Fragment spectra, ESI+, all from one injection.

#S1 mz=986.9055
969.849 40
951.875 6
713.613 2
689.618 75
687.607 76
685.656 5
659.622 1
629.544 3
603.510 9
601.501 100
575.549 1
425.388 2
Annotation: Ion formula probably C63H120NO6+. Some main peaks are unassigned, so the spectrum may be mixed. Retention time: 29.3 min.

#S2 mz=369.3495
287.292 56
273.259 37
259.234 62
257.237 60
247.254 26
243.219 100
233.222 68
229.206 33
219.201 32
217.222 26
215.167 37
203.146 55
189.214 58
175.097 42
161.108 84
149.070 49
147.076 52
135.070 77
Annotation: Ion formula probably C27H45+. A better scan would help confirm this. Some main peaks are unassigned, so the spectrum may be mixed. Retention time: 29.6 min.

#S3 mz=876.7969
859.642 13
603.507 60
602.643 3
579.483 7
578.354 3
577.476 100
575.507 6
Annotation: The ion is C55H106NO6+. A better scan would help confirm this. Retention time: 29.6 min.

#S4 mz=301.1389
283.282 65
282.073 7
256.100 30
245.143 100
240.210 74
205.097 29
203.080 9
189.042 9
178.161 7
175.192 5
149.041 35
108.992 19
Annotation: Ion formula probably C16H22NaO4+. A better scan would help confirm this. Retention time: 29.2 min.

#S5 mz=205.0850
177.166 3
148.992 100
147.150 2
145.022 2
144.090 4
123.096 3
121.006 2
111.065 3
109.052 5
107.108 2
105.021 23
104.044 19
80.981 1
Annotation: The ion is C12H13O3+. A better scan would help confirm this. Some main peaks are unassigned, so the spectrum may be mixed. Retention time: 29.7 min.

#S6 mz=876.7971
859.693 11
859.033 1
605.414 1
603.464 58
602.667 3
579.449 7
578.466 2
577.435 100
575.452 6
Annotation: The ion is C55H106NO6+. A better scan would help confirm this. Some main peaks are unassigned, so the spectrum may be mixed. Retention time: 29.5 min.

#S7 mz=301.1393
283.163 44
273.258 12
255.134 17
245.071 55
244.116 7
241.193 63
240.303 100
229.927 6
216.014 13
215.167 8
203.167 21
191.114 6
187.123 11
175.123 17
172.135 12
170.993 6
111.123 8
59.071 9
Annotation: Ion formula probably C16H22NaO4+. A better scan would help confirm this. Retention time: 29.6 min.

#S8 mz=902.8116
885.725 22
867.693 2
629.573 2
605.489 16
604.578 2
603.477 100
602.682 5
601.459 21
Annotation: Ion formula probably C57H108NO6+. Some main peaks are unassigned, so the spectrum may be mixed. Retention time: 29.6 min.

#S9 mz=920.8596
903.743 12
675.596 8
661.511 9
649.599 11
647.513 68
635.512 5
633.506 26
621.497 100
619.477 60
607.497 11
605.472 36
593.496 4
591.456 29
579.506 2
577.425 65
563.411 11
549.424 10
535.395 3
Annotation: Ion formula probably C58H114NO6+. Some main peaks are unassigned, so the spectrum may be mixed. Retention time: 29.1 min.

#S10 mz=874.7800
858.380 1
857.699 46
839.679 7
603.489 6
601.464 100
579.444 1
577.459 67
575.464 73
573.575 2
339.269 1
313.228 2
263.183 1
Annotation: The ion is C55H104NO6+. A better scan would help confirm this. Some main peaks are unassigned, so the spectrum may be mixed. Retention time: 29.7 min.

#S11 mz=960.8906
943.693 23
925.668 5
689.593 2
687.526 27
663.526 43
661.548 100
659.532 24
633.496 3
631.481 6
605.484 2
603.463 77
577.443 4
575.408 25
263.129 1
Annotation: Ion formula probably C61H118NO6+. Some main peaks are unassigned, so the spectrum may be mixed. Retention time: 29.3 min.

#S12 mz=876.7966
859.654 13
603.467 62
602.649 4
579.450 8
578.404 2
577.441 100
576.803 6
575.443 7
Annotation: The ion is C55H106NO6+. A better scan would help confirm this. Some main peaks are unassigned, so the spectrum may be mixed. Retention time: 29.3 min.

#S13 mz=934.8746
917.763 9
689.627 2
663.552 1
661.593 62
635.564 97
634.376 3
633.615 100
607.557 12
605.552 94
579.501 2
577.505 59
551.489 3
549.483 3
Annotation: The ion is C59H116NO6+. Retention time: 29.2 min.

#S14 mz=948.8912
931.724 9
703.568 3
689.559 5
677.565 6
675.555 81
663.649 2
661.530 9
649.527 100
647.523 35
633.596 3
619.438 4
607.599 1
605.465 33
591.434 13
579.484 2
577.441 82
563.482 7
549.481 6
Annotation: Ion formula probably C60H118NO6+. Some main peaks are unassigned, so the spectrum may be mixed. Retention time: 29.5 min.

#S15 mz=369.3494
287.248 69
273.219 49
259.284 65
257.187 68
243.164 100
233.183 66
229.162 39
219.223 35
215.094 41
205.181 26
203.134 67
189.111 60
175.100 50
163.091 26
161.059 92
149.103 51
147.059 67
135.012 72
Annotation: The ion is C27H45+. A better scan would help confirm this. Some main peaks are unassigned, so the spectrum may be mixed. Retention time: 29.3 min.

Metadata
Organism: Homo sapiens
MS platform: LTQ Velos ETD
This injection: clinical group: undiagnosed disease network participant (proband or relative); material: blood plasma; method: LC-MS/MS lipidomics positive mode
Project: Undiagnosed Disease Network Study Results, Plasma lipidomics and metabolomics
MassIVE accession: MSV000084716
